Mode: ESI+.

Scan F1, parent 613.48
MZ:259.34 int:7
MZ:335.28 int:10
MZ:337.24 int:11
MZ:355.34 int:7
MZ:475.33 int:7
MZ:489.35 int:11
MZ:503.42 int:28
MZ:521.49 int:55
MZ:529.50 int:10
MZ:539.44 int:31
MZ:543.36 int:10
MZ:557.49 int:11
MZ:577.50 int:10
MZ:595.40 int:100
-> Ion formula probably C39H65O5+. This spectrum alone may not be enough to confirm it. RT = 46.0 min Collision energy 35.

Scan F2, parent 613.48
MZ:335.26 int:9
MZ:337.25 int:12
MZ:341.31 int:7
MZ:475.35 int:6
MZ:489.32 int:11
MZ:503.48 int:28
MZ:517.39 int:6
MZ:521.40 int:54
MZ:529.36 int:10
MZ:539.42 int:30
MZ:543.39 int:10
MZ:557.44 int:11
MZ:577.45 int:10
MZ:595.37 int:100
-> Ion formula probably C39H65O5+. This spectrum alone may not be enough to confirm it. RT = 46.1 min Collision energy 35.

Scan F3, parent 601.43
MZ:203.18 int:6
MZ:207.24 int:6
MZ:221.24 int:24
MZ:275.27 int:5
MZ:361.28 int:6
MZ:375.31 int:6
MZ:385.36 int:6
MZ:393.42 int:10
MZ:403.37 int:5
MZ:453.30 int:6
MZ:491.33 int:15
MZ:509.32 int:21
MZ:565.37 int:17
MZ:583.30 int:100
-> Ion formula probably C40H57O4+. This spectrum alone may not be enough to confirm it. RT = 46.1 min Collision energy 35.

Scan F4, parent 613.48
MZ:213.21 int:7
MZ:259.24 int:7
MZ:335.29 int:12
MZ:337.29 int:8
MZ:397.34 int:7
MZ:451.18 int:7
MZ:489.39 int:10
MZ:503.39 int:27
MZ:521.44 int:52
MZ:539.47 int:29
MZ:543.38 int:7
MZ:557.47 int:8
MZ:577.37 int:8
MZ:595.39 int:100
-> Ion formula probably C39H65O5+. This spectrum alone may not be enough to confirm it. RT = 46.1 min Collision energy 35.

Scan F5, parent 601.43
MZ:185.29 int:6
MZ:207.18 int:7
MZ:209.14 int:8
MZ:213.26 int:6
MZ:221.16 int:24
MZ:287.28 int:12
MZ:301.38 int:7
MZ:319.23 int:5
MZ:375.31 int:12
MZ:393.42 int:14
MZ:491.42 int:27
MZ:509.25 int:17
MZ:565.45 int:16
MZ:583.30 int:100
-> Ion formula probably C40H57O4+. This spectrum alone may not be enough to confirm it. RT = 46.1 min Collision energy 35.

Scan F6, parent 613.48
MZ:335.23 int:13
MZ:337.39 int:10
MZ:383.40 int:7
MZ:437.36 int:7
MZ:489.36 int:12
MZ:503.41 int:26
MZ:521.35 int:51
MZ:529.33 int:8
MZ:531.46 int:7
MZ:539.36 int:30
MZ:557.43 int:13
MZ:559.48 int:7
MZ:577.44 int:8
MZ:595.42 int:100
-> Ion formula probably C39H65O5+. This spectrum alone may not be enough to confirm it. RT = 46.1 min Collision energy 35.

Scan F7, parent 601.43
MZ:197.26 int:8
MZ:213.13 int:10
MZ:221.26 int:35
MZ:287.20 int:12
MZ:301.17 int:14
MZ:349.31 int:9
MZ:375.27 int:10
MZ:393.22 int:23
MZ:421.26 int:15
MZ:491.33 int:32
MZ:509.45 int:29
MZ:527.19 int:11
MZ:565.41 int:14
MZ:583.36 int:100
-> Ion formula probably C40H57O4+. This spectrum alone may not be enough to confirm it. RT = 46.2 min Collision energy 35.

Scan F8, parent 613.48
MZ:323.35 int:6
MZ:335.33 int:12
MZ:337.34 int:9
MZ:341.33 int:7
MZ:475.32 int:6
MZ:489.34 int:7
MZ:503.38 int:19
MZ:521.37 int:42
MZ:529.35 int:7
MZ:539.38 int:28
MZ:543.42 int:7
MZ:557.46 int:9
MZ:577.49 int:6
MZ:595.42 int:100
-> Ion formula probably C39H65O5+. This spectrum alone may not be enough to confirm it. RT = 46.2 min Collision energy 35.

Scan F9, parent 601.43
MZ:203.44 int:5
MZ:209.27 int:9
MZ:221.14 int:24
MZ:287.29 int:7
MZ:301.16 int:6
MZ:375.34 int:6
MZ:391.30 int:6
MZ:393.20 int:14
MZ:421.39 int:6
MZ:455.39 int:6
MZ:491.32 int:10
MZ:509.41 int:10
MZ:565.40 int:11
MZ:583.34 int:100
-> Ion formula probably C40H57O4+. This spectrum alone may not be enough to confirm it. RT = 46.2 min Collision energy 35.

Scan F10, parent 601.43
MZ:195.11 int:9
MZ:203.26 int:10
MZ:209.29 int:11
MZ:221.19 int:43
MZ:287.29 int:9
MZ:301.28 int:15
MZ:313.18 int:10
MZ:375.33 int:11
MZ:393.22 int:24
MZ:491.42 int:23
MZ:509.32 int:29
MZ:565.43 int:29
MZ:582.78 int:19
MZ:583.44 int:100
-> Ion formula probably C40H57O4+. This spectrum alone may not be enough to confirm it. RT = 46.2 min Collision energy 35.

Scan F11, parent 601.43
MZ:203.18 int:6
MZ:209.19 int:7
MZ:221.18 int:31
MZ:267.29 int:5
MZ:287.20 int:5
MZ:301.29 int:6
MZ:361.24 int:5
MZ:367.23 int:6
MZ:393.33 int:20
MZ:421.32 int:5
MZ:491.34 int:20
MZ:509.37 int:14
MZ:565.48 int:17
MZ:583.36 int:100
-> Ion formula probably C40H57O4+. This spectrum alone may not be enough to confirm it. RT = 46.3 min Collision energy 35.

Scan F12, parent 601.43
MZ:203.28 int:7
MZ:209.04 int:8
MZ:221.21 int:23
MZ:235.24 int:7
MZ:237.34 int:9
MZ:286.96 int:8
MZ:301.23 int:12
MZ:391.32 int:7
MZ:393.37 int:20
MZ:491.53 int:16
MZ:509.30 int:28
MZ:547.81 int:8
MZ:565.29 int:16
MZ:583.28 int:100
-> Ion formula probably C40H57O4+. This spectrum alone may not be enough to confirm it. RT = 46.3 min Collision energy 35.

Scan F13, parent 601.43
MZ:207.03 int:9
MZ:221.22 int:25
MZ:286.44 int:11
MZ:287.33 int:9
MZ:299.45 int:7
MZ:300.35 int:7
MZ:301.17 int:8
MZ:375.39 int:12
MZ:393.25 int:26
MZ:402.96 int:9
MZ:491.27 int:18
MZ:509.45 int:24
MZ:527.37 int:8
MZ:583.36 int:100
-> Ion formula probably C40H57O4+. This spectrum alone may not be enough to confirm it. RT = 46.4 min Collision energy 35.

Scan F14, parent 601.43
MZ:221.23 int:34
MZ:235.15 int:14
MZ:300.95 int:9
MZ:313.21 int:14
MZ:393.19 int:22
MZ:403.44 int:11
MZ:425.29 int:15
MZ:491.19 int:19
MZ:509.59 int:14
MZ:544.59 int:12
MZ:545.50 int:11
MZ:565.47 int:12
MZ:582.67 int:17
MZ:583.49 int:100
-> Ion formula probably C40H57O4+. This spectrum alone may not be enough to confirm it. RT = 46.4 min Collision energy 35.

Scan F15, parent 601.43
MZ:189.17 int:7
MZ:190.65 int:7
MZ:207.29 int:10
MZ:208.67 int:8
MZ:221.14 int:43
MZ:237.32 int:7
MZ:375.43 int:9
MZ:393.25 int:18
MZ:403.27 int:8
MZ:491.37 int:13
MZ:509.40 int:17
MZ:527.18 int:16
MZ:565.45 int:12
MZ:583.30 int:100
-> Ion formula probably C40H57O4+. This spectrum alone may not be enough to confirm it. RT = 46.4 min Collision energy 35.

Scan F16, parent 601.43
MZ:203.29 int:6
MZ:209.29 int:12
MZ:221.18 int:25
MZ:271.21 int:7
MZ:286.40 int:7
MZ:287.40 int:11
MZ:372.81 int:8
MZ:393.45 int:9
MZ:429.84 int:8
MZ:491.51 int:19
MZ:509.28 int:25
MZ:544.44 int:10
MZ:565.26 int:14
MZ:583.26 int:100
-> Ion formula probably C40H57O4+. This spectrum alone may not be enough to confirm it. RT = 46.5 min Collision energy 35.

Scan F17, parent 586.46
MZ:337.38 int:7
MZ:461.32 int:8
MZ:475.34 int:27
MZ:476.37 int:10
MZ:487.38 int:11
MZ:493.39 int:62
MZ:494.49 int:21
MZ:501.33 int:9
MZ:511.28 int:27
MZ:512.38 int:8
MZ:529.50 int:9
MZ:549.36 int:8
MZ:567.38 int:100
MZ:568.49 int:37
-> Ion formula probably C29H64NO10+. This spectrum alone may not be enough to confirm it. RT = 47.5 min Collision energy 35.

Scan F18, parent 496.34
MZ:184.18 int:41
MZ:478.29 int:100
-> Ion formula probably C24H51NO7P+. This spectrum alone may not be enough to confirm it. RT = 48.3 min Collision energy 35.

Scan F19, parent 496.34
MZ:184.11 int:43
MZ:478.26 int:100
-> Ion formula probably C24H51NO7P+. This spectrum alone may not be enough to confirm it. RT = 48.4 min Collision energy 35.

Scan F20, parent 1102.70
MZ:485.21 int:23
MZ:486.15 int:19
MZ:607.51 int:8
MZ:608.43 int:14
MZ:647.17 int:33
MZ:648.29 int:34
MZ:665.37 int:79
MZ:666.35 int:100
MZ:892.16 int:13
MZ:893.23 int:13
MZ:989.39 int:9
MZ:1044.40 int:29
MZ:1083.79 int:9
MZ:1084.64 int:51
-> Tentatively Aureobasidin A, CCC(C)C1NC(=O)C2CCCN2C(=O)C(Cc2ccccc2)N(C)C(=O)C(Cc2ccccc2)NC(=O)C(C(C)C)N(C)C(=O)C(C(C)CC)OC(=O)C(C(C)(C)O)N(C)C(=O)C(CC(C)C)NC(=O)C(C(C)C)N(C)C1=O or a related isomer (C60H92N8O11, [M+H]+). The selected precursor is its M+1 isotope peak. RT = 48.5 min Collision energy 35.

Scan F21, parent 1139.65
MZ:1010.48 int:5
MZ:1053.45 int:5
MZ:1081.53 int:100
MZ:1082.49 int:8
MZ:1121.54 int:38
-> Ion formula probably C60H92KN8O11+. Another ion of the same compound would help confirm this. RT = 48.5 min Collision energy 35.

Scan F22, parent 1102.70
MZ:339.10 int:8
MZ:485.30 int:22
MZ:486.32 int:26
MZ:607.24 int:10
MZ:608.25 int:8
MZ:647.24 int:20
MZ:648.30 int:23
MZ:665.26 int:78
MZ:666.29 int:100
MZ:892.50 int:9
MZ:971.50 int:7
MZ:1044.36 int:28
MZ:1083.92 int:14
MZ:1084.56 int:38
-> Tentatively Aureobasidin A, CCC(C)C1NC(=O)C2CCCN2C(=O)C(Cc2ccccc2)N(C)C(=O)C(Cc2ccccc2)NC(=O)C(C(C)C)N(C)C(=O)C(C(C)CC)OC(=O)C(C(C)(C)O)N(C)C(=O)C(CC(C)C)NC(=O)C(C(C)C)N(C)C1=O or a related isomer (C60H92N8O11, [M+H]+). The selected precursor is its M+1 isotope peak. RT = 48.5 min Collision energy 35.

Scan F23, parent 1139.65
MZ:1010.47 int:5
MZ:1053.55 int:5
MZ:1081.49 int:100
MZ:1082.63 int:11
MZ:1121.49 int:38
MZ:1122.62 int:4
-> Ion formula probably C60H92KN8O11+. Another ion of the same compound would help confirm this. RT = 48.6 min Collision energy 35.

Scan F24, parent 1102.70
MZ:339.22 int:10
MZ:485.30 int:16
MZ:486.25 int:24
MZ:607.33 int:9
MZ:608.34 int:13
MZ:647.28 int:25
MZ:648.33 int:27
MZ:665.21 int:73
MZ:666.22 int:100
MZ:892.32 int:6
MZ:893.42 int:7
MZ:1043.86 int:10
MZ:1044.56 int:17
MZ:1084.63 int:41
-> Tentatively Aureobasidin A, CCC(C)C1NC(=O)C2CCCN2C(=O)C(Cc2ccccc2)N(C)C(=O)C(Cc2ccccc2)NC(=O)C(C(C)C)N(C)C(=O)C(C(C)CC)OC(=O)C(C(C)(C)O)N(C)C(=O)C(CC(C)C)NC(=O)C(C(C)C)N(C)C1=O or a related isomer (C60H92N8O11, [M+H]+). The selected precursor is its M+1 isotope peak. RT = 48.6 min Collision energy 35.

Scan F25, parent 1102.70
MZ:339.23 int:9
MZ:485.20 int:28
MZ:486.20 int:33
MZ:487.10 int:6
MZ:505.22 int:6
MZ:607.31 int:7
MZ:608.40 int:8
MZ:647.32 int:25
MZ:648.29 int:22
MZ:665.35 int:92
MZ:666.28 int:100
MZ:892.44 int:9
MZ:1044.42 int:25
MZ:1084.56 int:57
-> Tentatively Aureobasidin A, CCC(C)C1NC(=O)C2CCCN2C(=O)C(Cc2ccccc2)N(C)C(=O)C(Cc2ccccc2)NC(=O)C(C(C)C)N(C)C(=O)C(C(C)CC)OC(=O)C(C(C)(C)O)N(C)C(=O)C(CC(C)C)NC(=O)C(C(C)C)N(C)C1=O or a related isomer (C60H92N8O11, [M+H]+). The selected precursor is its M+1 isotope peak. RT = 48.6 min Collision energy 35.

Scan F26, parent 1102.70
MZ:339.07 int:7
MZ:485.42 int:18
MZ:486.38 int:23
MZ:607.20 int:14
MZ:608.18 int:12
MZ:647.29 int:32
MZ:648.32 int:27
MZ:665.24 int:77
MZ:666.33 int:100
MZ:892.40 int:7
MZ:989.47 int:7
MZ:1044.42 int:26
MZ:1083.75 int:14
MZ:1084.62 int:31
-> Tentatively Aureobasidin A, CCC(C)C1NC(=O)C2CCCN2C(=O)C(Cc2ccccc2)N(C)C(=O)C(Cc2ccccc2)NC(=O)C(C(C)C)N(C)C(=O)C(C(C)CC)OC(=O)C(C(C)(C)O)N(C)C(=O)C(CC(C)C)NC(=O)C(C(C)C)N(C)C1=O or a related isomer (C60H92N8O11, [M+H]+). The selected precursor is its M+1 isotope peak. RT = 48.6 min Collision energy 35.

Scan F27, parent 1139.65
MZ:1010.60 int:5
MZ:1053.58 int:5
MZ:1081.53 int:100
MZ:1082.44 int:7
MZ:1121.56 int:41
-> Ion formula probably C60H92KN8O11+. Another ion of the same compound would help confirm this. RT = 48.6 min Collision energy 35.

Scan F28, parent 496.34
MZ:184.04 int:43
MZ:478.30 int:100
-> Ion formula probably C24H51NO7P+. This spectrum alone may not be enough to confirm it. RT = 48.6 min Collision energy 35.

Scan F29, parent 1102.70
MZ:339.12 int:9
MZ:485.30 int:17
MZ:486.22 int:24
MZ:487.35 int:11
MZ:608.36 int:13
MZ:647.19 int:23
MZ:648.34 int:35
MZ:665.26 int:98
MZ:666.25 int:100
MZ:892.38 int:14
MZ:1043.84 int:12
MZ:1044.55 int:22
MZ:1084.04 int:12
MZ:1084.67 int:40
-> Tentatively Aureobasidin A, CCC(C)C1NC(=O)C2CCCN2C(=O)C(Cc2ccccc2)N(C)C(=O)C(Cc2ccccc2)NC(=O)C(C(C)C)N(C)C(=O)C(C(C)CC)OC(=O)C(C(C)(C)O)N(C)C(=O)C(CC(C)C)NC(=O)C(C(C)C)N(C)C1=O or a related isomer (C60H92N8O11, [M+H]+). The selected precursor is its M+1 isotope peak. RT = 48.6 min Collision energy 35.

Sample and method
Source given for the study: Spinacia oleracea
Acquired on: LTQ-FT (Thermo Fisher Scientific)
Sample: cultivar: Kanaji; tissue: leaf; treatment: normal film
